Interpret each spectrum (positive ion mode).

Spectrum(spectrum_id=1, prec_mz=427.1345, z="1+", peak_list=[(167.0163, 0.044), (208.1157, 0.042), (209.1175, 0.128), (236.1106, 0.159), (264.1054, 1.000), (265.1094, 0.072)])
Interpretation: Candidate ion formulas, none certain: C19H27N2O5S2+, score 0.18. Eluted at 4.0 min.

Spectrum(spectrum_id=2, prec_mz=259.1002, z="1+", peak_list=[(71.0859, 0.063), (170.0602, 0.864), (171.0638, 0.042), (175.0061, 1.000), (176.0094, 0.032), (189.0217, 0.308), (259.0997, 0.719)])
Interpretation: Ion formula probably C12H19O4S+. Confidence 0.76. Eluted at 3.0 min.
Peaks:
  259.0997: C12H19O4S+ precursor
  189.0217: C7H9O4S+ (C5H10 lost)
  175.0061: C6H7O4S+ (C6H12 lost)
  71.0859: C5H11+

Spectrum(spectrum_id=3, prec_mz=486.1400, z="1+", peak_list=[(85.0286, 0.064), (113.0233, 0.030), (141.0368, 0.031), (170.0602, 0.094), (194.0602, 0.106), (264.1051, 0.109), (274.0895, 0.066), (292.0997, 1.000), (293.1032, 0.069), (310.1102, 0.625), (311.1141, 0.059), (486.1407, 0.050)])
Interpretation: Candidate ion formulas, none certain: C25H28NO5S2+, score 0.17. Small ions: 85.0286 C4H5O2+. Eluted at 2.7 min.

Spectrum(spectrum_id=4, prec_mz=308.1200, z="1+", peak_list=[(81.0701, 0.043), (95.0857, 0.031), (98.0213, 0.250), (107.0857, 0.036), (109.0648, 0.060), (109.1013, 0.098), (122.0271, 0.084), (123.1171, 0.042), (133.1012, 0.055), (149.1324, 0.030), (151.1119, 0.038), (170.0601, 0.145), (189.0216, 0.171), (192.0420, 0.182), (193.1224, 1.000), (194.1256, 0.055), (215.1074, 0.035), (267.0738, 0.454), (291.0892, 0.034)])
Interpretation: Small ions: 109.0648 C7H9O+. Eluted at 2.7 min.

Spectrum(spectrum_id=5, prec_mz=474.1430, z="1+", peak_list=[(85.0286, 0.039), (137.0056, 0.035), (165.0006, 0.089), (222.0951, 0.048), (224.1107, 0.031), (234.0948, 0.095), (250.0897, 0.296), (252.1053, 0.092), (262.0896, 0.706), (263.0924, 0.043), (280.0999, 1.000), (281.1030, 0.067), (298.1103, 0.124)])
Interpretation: Candidate ion formulas, none certain: C20H28NO10S+, score 0.85. Under C20H28NO10S+: fragments: 298.1103 C14H20NO4S+, 280.0999 C14H18NO3S+, 262.0896 C14H16NO2S+, 252.1053 C13H18NO2S+, 250.0897 C13H16NO2S+, 234.0948 C13H16NOS+, 222.0951 C12H16NOS+, 165.0006 C8H5O2S+. Neutral losses: C6H8O6 to 298.1103. Eluted at 3.2 min.

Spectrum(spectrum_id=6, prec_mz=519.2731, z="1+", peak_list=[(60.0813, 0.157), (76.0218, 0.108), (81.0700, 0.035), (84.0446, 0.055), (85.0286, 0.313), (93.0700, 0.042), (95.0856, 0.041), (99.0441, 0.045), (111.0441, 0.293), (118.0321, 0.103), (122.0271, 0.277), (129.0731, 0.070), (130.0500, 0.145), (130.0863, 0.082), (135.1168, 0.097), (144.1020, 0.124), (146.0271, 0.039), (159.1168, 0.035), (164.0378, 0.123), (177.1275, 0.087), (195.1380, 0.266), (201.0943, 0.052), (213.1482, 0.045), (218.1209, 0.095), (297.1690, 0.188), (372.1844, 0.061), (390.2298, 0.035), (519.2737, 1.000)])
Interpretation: Candidate ion formulas, none certain: C24H43N2O8S+, score 0.20. Neutral losses: C5H7NO3 to 390.2298. Small ions: 159.1168 C12H15+, 144.1020 C7H14NO2+, 135.1168 C10H15+, 130.0863 C6H12NO2+, 130.0500 C5H8NO3+, 111.0441 C6H7O2+, 99.0441 C5H7O2+, 95.0856 C7H11+, 93.0700 C7H9+, 85.0286 C4H5O2+, 84.0446 C4H6NO+, 81.0700 C6H9+, 60.0813 C3H10N+. Often a marker: 85.0286 (the acylcarnitine marker), 84.0446 (glutamate or glutamine fragment); isomers are possible. Eluted at 3.4 min.

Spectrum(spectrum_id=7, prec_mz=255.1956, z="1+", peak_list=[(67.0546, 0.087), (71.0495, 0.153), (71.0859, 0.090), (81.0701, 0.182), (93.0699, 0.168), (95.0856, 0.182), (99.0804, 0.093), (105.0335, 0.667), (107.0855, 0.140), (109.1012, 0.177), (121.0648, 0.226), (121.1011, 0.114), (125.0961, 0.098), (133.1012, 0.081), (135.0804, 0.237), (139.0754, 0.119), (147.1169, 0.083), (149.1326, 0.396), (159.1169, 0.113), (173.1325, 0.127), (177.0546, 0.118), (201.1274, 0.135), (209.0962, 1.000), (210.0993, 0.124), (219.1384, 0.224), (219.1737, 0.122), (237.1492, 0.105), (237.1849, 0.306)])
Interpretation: Composition C15H27O3+; not identified further. Confidence 1.00. Eluted at 3.1 min.
Peaks:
  237.1849: C15H25O2+ (H2O lost)
  219.1737: C15H23O+ (2 H2O lost)
  173.1325: C13H17+ (C2H10O3 lost)
  159.1169: C12H15+ (C3H12O3 lost)
  149.1326: C11H17+
  139.0754: C8H11O2+
  135.0804: C9H11O+
  133.1012: C10H13+
  125.0961: C8H13O+
  121.1011: C9H13+
  121.0648: C8H9O+
  109.1012: C8H13+
  107.0855: C8H11+
  105.0335: C7H5O+
  99.0804: C6H11O+
  95.0856: C7H11+
  93.0699: C7H9+
  81.0701: C6H9+
  71.0859: C5H11+
  71.0495: C4H7O+
  67.0546: C5H7+

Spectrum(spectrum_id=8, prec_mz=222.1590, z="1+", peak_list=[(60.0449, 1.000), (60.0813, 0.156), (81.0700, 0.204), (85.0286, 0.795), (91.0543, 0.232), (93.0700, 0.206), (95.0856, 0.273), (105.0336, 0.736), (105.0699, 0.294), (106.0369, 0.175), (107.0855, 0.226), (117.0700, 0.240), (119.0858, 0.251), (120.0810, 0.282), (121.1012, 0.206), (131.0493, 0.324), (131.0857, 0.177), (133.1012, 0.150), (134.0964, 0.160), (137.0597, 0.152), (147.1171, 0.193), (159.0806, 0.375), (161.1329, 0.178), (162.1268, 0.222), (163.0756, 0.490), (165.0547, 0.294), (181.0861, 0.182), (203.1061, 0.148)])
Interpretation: Small ions: 147.1171 C11H15+, 134.0964 C9H12N+, 133.1012 C10H13+, 131.0857 C10H11+, 121.1012 C9H13+, 120.0810 C8H10N+, 119.0858 C9H11+, 117.0700 C9H9+, 107.0855 C8H11+, 105.0699 C8H9+, 95.0856 C7H11+, 93.0700 C7H9+, 91.0543 C7H7+, 81.0700 C6H9+, 60.0813 C3H10N+, 60.0449 C2H6NO+. Often a marker: 120.0810 (phenylalanine immonium), 91.0543 (benzyl or tropylium); isomers are possible. Eluted at 2.7 min.

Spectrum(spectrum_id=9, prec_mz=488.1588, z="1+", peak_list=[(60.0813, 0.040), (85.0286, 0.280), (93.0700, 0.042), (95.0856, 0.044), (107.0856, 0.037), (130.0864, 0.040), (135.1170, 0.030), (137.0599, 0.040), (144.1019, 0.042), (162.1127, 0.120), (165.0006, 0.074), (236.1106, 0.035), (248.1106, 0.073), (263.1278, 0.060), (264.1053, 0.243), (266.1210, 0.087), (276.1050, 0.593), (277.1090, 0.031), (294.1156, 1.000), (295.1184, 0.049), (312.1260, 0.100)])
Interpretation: Candidate ion formulas, none certain: C21H30NO10S+, score 0.80. Under C21H30NO10S+: peaks explained: 312.1260 C15H22NO4S+, 294.1156 C15H20NO3S+, 276.1050 C15H18NO2S+, 266.1210 C14H20NO2S+, 264.1053 C14H18NO2S+, 263.1278 C15H19O4+, 248.1106 C14H18NOS+, 165.0006 C8H5O2S+, 162.1127 C7H16NO3+, 137.0599 C8H9O2+, 95.0856 C7H11+, 93.0700 C7H9+, 85.0286 C4H5O2+. Neutral losses: C6H8O6 to 312.1260. Eluted at 3.5 min.

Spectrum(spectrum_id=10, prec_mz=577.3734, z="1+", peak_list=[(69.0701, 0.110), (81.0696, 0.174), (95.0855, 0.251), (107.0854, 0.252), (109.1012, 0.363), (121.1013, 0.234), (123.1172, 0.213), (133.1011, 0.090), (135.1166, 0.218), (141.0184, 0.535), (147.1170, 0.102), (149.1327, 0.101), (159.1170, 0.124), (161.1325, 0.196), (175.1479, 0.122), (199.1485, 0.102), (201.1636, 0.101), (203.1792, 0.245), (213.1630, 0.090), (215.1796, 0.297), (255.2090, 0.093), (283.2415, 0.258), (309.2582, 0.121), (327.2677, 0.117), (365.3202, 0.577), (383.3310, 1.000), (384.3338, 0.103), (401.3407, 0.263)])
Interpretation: Ion formula probably C33H53O8+. Likely class: Steroids and steroid derivatives. Confidence 0.74. Eluted at 4.5 min.
Peaks:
  401.3407: C27H45O2+
  383.3310: C27H43O+
  365.3202: C27H41+
  327.2677: C23H35O+
  309.2582: C23H33+
  283.2415: C21H31+
  215.1796: C16H23+
  213.1630: C16H21+
  203.1792: C15H23+
  201.1636: C15H21+
  199.1485: C15H19+
  175.1479: C13H19+
  161.1325: C12H17+
  159.1170: C12H15+
  149.1327: C11H17+
  147.1170: C11H15+
  141.0184: C6H5O4+
  135.1166: C10H15+
  133.1011: C10H13+
  123.1172: C9H15+
  121.1013: C9H13+
  109.1012: C8H13+
  107.0854: C8H11+
  95.0855: C7H11+
  81.0696: C6H9+
  69.0701: C5H9+

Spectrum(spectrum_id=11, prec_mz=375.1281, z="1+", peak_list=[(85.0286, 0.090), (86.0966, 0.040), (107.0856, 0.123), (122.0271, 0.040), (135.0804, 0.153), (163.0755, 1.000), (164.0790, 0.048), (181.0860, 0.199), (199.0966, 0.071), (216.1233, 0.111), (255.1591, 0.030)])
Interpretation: Ion C16H23O10+, likely [M+H]+ of C16H22O10; structure open. Confidence 0.79. Eluted at 2.5 min.
Peaks:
  199.0966: C10H15O4+
  181.0860: C10H13O3+
  163.0755: C10H11O2+
  135.0804: C9H11O+
  107.0856: C8H11+
  85.0286: C4H5O2+

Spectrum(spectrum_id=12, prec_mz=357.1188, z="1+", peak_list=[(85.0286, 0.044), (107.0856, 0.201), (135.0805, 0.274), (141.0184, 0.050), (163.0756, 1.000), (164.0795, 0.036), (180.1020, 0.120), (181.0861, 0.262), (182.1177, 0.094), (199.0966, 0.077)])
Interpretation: Ion formula probably C16H21O9+. This ion alone may not settle the call. Confidence 0.65. Eluted at 2.4 min.
Peaks:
  199.0966: C10H15O4+
  181.0861: C10H13O3+
  163.0756: C10H11O2+
  141.0184: C6H5O4+
  135.0805: C9H11O+
  107.0856: C8H11+
  85.0286: C4H5O2+

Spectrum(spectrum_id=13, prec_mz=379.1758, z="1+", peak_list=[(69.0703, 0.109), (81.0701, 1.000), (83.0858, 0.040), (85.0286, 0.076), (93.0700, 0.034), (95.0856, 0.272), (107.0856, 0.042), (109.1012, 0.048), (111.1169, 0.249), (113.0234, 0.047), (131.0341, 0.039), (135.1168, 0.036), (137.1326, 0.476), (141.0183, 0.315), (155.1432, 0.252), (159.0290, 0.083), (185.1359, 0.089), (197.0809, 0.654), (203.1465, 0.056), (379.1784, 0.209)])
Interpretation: Ion formula probably C20H27O7+. Confidence 0.61. Eluted at 3.8 min.
Peaks:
  379.1784: C20H27O7+ precursor
  197.0809: C10H13O4+
  159.0290: C6H7O5+
  155.1432: C10H19O+
  141.0183: C6H5O4+
  137.1326: C10H17+
  113.0234: C5H5O3+
  111.1169: C8H15+
  109.1012: C8H13+
  107.0856: C8H11+
  95.0856: C7H11+
  85.0286: C4H5O2+
  83.0858: C6H11+
  81.0701: C6H9+
  69.0703: C5H9+

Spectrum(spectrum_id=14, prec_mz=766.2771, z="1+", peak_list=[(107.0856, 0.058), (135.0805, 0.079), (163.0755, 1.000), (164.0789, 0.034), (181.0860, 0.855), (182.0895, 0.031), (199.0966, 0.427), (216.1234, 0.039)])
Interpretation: Ion formula probably C32H48NO20+. Confidence 0.65. Eluted at 2.4 min.
Peaks:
  199.0966: C10H15O4+
  181.0860: C10H13O3+
  163.0755: C10H11O2+
  135.0805: C9H11O+
  107.0856: C8H11+

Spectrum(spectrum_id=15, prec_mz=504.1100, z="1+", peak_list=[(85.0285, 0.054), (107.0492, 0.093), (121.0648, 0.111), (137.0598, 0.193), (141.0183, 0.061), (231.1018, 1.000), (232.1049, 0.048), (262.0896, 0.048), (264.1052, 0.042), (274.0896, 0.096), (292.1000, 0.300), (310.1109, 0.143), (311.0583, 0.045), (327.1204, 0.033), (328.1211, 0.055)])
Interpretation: Small ions: 121.0648 C8H9O+, 107.0492 C7H7O+, 85.0285 C4H5O2+. Eluted at 2.3 min.

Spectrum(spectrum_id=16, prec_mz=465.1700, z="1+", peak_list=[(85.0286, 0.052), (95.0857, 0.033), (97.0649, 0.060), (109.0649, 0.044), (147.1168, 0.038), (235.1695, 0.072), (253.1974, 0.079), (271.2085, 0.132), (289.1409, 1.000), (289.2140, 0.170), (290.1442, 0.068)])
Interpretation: Ion C21H30NaO10+, likely [M+Na]+ of C21H30O10; structure open. Confidence 0.85. Eluted at 3.7 min.
Peaks:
  289.1409: C15H22NaO4+
  235.1695: C15H23O2+
  109.0649: C7H9O+
  97.0649: C6H9O+
  85.0286: C4H5O2+

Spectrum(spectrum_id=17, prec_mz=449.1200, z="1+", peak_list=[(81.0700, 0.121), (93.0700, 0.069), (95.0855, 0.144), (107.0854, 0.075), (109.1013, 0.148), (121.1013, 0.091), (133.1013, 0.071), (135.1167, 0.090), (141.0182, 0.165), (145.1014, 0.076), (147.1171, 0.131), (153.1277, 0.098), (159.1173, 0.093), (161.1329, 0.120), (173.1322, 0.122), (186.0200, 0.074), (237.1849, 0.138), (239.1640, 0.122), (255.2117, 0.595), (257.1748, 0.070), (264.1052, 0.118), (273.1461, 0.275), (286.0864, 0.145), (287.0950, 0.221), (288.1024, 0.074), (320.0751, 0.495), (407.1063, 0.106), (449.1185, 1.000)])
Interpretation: Small ions: 173.1322 C13H17+, 161.1329 C12H17+, 159.1173 C12H15+, 153.1277 C10H17O+, 147.1171 C11H15+, 145.1014 C11H13+, 135.1167 C10H15+, 133.1013 C10H13+, 121.1013 C9H13+, 109.1013 C8H13+, 107.0854 C8H11+, 95.0855 C7H11+, 93.0700 C7H9+, 81.0700 C6H9+. Eluted at 4.0 min.

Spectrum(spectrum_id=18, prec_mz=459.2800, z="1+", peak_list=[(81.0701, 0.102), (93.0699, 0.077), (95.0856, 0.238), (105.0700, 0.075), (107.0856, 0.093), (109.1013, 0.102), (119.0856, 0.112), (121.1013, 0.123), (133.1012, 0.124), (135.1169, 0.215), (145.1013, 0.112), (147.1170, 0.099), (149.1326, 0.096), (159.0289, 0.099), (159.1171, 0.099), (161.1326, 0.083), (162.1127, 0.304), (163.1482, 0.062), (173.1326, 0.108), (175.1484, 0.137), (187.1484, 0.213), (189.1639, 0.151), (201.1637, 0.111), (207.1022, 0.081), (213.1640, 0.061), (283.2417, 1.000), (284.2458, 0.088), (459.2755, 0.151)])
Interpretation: Small ions: 173.1326 C13H17+, 163.1482 C12H19+, 162.1127 C7H16NO3+, 161.1326 C12H17+, 159.1171 C12H15+, 149.1326 C11H17+, 147.1170 C11H15+, 145.1013 C11H13+, 135.1169 C10H15+, 133.1012 C10H13+, 121.1013 C9H13+, 119.0856 C9H11+, 109.1013 C8H13+, 107.0856 C8H11+, 105.0700 C8H9+, 95.0856 C7H11+, 93.0699 C7H9+, 81.0701 C6H9+. Eluted at 3.8 min.

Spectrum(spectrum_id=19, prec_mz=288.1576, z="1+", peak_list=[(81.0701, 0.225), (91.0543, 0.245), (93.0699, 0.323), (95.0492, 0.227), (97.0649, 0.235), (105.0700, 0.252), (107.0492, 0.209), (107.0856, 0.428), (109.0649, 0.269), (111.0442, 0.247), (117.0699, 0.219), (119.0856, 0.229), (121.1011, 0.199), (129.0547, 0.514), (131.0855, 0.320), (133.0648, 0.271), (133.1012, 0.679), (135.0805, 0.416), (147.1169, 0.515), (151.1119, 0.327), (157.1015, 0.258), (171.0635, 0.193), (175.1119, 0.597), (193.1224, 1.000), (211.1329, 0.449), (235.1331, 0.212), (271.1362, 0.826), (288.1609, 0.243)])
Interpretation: Small ions: 151.1119 C10H15O+, 147.1169 C11H15+, 135.0805 C9H11O+, 133.1012 C10H13+, 131.0855 C10H11+, 129.0547 C6H9O3+, 121.1011 C9H13+, 119.0856 C9H11+, 117.0699 C9H9+, 111.0442 C6H7O2+, 109.0649 C7H9O+, 107.0856 C8H11+, 107.0492 C7H7O+, 105.0700 C8H9+, 97.0649 C6H9O+, 95.0492 C6H7O+, 93.0699 C7H9+, 91.0543 C7H7+, 81.0701 C6H9+. Often a marker: 91.0543 (benzyl or tropylium); isomers are possible. Eluted at 2.7 min.

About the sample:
Sample origin: Homo sapiens
Mass spectrometer: Q Exactive
Study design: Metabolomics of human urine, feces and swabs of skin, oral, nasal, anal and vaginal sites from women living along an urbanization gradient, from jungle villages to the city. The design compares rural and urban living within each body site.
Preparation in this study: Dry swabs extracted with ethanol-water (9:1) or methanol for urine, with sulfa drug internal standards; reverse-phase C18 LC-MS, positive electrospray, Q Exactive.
Method: C18 positive ESI, Q Exactive
Material: urine
Clinical group: healthy
Extract: methanol
Dataset: Amerindians UrbanizationGradient
MassIVE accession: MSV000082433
